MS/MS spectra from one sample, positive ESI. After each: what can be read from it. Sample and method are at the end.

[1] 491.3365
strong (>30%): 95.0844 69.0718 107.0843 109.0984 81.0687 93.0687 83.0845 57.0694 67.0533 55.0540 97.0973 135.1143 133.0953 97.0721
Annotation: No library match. No formula scored well. By mass alone: 83.0845 C6H11+, 57.0694 C4H9+, 55.0540 C4H7+. Retention 2698 s.

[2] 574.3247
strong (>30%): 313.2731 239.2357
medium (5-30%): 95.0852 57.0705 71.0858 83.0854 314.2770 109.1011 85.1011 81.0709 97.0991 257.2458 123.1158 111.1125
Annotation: Tentatively the lipid SQMG 16:0 (C25H48O11S, [M+NH4]+). Retention 2702 s.

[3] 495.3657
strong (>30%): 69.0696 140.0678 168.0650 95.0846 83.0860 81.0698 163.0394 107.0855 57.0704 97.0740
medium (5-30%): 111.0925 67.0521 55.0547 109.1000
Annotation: Tentative composition C29H51O6+. Some main peaks are unassigned, so the spectrum may be mixed. Retention 2700 s.

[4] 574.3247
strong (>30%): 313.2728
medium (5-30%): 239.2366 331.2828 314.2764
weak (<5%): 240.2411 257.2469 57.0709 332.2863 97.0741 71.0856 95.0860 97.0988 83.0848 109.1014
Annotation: Tentatively the lipid SQMG 16:0 (C25H48O11S, [M+NH4]+). Retention 2702 s.

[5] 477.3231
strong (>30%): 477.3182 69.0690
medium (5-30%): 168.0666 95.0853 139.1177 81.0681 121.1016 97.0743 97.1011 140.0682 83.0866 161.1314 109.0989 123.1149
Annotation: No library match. No formula scored well. By mass alone: 121.1016 C9H13+, 95.0853 C7H11+, 69.0690 C5H9+. Retention 2699 s.

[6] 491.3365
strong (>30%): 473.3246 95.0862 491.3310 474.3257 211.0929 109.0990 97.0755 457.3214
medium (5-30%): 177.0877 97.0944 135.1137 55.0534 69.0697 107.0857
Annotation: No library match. No formula scored well. Precursor loses H2O to 473.3246. By mass alone: 97.0755 C5H9N2+, 95.0862 C7H11+, 55.0534 C4H7+. Retention 2698 s.

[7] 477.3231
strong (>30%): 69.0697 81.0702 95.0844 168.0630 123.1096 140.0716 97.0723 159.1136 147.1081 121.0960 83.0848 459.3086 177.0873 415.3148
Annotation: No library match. No formula scored well. By mass alone: 121.0960 C4H13N2O2+, 81.0702 C6H9+, 69.0697 C5H9+. Retention 2693 s.

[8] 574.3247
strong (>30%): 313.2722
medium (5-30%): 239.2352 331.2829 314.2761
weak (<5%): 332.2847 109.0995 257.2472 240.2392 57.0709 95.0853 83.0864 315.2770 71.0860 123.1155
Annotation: Tentatively the lipid SQMG 16:0 (C25H48O11S, [M+NH4]+). Retention 2696 s.

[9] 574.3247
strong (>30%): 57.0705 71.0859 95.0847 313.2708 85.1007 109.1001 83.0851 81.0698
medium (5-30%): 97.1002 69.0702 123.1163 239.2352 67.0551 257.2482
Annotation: Tentatively the lipid SQMG 16:0 (C25H48O11S, [M+NH4]+). Retention 2692 s.

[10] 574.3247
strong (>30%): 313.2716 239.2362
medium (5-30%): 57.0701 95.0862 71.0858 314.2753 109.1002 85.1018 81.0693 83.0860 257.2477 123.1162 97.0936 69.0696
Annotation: Tentatively the lipid SQMG 16:0 (C25H48O11S, [M+NH4]+). Retention 2691 s.

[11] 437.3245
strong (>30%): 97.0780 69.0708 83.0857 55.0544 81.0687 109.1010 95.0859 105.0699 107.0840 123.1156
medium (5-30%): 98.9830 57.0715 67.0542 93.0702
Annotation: Ion C26H45O5+, likely [M+H]+ of C26H44O5; structure open. Retention 2690 s.

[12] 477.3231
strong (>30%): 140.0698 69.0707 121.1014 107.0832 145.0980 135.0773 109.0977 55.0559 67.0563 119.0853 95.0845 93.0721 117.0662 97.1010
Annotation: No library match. No formula scored well. By mass alone: 121.1014 C9H13+, 119.0853 C9H11+, 69.0707 C5H9+. Retention 2694 s.

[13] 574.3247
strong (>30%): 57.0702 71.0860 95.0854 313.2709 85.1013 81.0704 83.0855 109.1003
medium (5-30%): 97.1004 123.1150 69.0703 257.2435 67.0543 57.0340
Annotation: Tentatively the lipid SQMG 16:0 (C25H48O11S, [M+NH4]+). Retention 2696 s.

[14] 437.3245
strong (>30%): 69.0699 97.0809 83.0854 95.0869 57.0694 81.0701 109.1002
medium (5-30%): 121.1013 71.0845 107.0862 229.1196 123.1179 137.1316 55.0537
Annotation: Ion C26H45O5+, likely [M+H]+ of C26H44O5; structure open. A better scan would help confirm this. Retention 2697 s.

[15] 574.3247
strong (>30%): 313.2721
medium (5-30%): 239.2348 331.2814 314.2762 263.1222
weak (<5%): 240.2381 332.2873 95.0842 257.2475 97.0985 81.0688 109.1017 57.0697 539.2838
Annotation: Fragment formulas: 331.2814 C19H39O4+, 313.2721 C19H37O3+, 239.2348 C16H31O+. Tentatively the lipid SQMG 16:0 (C25H48O11S, [M+NH4]+). Retention 2691 s.

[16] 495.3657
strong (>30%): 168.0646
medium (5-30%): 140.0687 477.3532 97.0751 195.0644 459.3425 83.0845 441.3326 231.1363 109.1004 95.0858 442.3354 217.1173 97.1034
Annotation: Fragments: 477.3532 C29H49O5+, 459.3425 C29H47O4+, 195.0644 C10H11O4+, 83.0845 C6H11+. Tentative composition C29H51O6+. Some main peaks are unassigned, so the spectrum may be mixed. Retention 2700 s.

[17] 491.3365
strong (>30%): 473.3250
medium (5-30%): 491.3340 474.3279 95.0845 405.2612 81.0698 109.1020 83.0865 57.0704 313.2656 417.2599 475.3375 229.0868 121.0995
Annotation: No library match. No formula scored well. Precursor loses H2O to 473.3250. By mass alone: 81.0698 C6H9+, 57.0704 C4H9+. Retention 2692 s.

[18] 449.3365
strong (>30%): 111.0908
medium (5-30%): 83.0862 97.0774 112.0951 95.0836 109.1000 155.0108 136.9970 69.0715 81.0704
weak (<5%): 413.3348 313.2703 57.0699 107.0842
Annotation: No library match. Ranked ion formulas (unconfirmed): C26H45N2O4+ (score 0.34, explains 69%). By mass alone: 111.0908 C6H11N2+, 83.0862 C6H11+, 81.0704 C6H9+. Retention 2694 s.

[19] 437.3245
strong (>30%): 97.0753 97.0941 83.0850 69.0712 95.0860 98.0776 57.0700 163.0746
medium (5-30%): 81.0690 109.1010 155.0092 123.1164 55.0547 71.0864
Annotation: Tentative composition C26H45O5+. A better scan would help confirm this. Some main peaks are unassigned, so the spectrum may be mixed. Retention 2690 s.

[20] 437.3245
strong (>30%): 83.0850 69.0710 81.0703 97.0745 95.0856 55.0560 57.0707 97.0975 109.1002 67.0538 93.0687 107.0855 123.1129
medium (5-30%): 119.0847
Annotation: Ion C26H45O5+, likely [M+H]+ of C26H44O5; structure open. Retention 2697 s.

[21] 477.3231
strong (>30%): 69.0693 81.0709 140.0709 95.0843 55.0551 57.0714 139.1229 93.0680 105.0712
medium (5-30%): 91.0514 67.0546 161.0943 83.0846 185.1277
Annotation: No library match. No formula scored well. By mass alone: 140.0709 C7H10NO2+, 69.0693 C5H9+, 55.0551 C4H7+. Retention 2699 s.

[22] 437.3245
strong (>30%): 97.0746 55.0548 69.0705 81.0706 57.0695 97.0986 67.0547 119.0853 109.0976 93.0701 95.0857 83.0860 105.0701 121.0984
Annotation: Ion C26H45O5+, likely [M+H]+ of C26H44O5; structure open. Retention 2697 s.

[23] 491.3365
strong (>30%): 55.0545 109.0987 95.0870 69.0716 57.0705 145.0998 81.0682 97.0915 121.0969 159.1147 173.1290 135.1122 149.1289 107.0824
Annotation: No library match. No formula scored well. By mass alone: 57.0705 C4H9+, 55.0545 C4H7+. Retention 2698 s.

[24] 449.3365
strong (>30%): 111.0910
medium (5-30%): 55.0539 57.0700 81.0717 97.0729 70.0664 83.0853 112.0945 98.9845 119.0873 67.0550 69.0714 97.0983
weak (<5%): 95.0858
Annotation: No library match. Ranked ion formulas (unconfirmed): C26H45N2O4+ (score 0.21, explains 55%). By mass alone: 111.0910 C6H11N2+, 57.0700 C4H9+, 55.0539 C4H7+. Retention 2695 s.

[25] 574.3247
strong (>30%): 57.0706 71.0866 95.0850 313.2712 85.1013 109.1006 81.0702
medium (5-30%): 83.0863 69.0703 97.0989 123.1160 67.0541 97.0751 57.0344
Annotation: Tentatively the lipid SQMG 16:0 (C25H48O11S, [M+NH4]+). Retention 2702 s.

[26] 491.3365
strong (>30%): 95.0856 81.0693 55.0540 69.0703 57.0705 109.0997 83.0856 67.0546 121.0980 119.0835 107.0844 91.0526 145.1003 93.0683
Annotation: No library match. No formula scored well. By mass alone: 95.0856 C7H11+, 81.0693 C6H9+, 55.0540 C4H7+. Retention 2693 s.

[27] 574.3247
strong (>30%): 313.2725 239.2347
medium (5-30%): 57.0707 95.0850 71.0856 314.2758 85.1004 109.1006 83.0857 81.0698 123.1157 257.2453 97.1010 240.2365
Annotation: Tentatively the lipid SQMG 16:0 (C25H48O11S, [M+NH4]+). Retention 2696 s.

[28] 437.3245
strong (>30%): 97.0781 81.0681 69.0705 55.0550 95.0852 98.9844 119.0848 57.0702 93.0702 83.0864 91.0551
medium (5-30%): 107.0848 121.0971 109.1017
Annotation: Assigned ions: 95.0852 C7H11+, 69.0705 C5H9+, 55.0550 C4H7+. Ion C26H45O5+, likely [M+H]+ of C26H44O5; structure open. Retention 2691 s.

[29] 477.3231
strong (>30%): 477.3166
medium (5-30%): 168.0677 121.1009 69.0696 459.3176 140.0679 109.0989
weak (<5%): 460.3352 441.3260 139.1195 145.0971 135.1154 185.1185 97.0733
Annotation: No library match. No formula scored well. By mass alone: 121.1009 C9H13+, 69.0696 C5H9+. Retention 2699 s.

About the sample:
Organism or sample type: Sarcandra hainanensis
Instrument: 6520B Q-TOF LC/MS
Sample metadata: material: plant extract
Data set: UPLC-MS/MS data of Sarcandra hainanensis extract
